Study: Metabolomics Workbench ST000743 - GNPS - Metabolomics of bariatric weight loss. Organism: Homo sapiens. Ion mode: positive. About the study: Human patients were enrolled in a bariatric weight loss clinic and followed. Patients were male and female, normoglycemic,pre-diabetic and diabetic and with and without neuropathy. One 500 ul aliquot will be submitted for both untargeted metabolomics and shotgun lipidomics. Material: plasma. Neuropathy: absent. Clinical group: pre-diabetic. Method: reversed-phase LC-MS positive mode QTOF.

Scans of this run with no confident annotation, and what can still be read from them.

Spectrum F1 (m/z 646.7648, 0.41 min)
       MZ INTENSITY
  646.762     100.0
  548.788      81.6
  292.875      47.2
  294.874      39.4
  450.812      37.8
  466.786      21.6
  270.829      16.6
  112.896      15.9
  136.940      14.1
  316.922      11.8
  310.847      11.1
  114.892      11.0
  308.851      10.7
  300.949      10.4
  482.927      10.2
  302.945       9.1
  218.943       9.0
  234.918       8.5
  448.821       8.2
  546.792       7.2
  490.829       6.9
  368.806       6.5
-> Reads as inorganic or metal-containing ion. Confidence 0.80.

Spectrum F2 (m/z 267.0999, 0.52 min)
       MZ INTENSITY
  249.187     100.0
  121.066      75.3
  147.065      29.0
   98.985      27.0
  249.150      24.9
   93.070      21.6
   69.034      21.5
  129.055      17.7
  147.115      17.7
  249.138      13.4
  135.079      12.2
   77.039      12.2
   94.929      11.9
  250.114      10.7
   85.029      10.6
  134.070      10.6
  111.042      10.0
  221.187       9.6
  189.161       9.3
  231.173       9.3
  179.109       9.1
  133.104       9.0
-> Fragments with one fitting formula: 129.055 C6H9O3+, 93.070 C7H9+, 85.029 C4H5O2+, 77.039 C6H5+, 69.034 C4H5O+.

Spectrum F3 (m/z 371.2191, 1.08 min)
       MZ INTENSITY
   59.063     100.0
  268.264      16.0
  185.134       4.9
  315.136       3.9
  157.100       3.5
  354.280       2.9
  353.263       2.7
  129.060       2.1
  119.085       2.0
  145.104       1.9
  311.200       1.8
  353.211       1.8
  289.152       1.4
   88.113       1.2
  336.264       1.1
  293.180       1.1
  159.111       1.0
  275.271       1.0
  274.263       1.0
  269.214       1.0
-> Best ion formula, uncertain: C21H32NaO4+. This ion alone may not settle the call.

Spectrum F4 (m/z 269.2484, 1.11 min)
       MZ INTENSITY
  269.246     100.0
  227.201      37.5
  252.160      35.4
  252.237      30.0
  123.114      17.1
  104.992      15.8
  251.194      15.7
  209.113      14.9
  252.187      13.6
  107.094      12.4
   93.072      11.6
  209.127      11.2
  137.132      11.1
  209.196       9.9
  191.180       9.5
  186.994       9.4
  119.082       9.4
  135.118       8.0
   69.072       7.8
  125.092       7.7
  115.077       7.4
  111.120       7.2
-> Best ion formula, uncertain: C17H33O2+.

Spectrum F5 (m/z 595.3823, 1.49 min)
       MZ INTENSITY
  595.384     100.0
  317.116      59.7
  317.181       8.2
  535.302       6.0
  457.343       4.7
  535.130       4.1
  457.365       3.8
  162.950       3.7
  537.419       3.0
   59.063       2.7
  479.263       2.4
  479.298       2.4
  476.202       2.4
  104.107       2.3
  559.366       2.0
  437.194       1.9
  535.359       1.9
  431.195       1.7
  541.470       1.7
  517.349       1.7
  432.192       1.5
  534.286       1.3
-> The ion is C31H56NaO9+. This ion alone may not settle the call.

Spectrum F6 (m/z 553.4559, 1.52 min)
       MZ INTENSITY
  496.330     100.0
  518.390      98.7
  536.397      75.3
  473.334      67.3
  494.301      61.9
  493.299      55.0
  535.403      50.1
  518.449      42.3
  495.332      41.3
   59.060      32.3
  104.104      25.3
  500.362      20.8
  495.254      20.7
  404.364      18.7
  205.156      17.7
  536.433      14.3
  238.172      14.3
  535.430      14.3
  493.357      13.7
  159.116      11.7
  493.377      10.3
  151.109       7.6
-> Fragments with one fitting formula: 159.116 C12H15+, 59.060 C2H7N2+.

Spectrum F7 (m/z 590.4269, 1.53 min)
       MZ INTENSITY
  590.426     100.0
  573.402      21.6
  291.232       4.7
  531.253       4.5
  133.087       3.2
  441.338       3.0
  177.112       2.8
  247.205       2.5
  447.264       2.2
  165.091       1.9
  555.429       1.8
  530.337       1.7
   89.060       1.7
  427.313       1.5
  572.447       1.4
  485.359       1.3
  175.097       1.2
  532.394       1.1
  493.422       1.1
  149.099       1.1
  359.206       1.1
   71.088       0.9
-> [M+NH4]+ of C31H56O9; a weak lead is CCCCCCCCCc1ccc(OCCOCCOCCOCCOCCOCCOCCOCCO)cc1 or something close to it. Confidence 0.52.
Peaks: 165.091 C10H13O2+; 175.097 C8H15O4+; 247.205 C17H27O+; 291.232 C19H31O2+; 359.206 C18H31O7+; 441.338 C29H45O3+; 573.402 C31H57O9+ (NH3 lost); 590.426 C31H60NO9+ (precursor)
Chance of each structure for C31H56O9 [M+NH4]+: CCCCCCCCCc1ccc(OCCOCCOCCOCCOCCOCCOCCOCCO)cc1, p=43%; CCCCCCC(C)(C)c1ccc(OCCOCCOCCOCCOCCOCCOCCOCCO)cc1, p=11%; CCCCC(CCCC)c1ccc(OCCOCCOCCOCCOCCOCCOCCOCCO)cc1, p=4%; CCC(C)CCC(CC)c1ccc(OCCOCCOCCOCCOCCOCCOCCOCCO)cc1, p=4%; none of these, p=38%

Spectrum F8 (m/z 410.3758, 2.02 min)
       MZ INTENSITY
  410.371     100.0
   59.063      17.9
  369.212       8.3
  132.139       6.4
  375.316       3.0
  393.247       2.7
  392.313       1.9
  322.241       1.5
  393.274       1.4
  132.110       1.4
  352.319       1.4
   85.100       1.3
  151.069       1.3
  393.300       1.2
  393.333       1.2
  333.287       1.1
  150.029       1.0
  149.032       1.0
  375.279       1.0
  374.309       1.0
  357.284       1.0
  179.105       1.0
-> Fragments with one fitting formula: 132.139 C7H18NO+, 85.100 C6H13+.
